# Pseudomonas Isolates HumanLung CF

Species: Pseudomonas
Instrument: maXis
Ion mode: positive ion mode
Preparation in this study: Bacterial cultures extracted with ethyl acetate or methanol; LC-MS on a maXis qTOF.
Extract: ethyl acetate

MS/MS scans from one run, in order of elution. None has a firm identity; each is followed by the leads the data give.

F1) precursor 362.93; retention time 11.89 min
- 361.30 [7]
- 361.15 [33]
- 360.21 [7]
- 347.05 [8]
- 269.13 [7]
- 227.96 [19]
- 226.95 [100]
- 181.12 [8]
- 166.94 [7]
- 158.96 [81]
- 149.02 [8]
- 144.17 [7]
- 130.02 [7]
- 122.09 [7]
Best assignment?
Reads as inorganic or metal-containing ion. Confidence 0.80.

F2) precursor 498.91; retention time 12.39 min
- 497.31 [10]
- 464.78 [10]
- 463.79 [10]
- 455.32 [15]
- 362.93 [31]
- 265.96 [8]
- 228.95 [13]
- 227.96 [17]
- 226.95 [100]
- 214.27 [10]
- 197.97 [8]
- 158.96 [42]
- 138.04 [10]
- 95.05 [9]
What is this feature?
Reads as inorganic or metal-containing ion. Confidence 0.65.
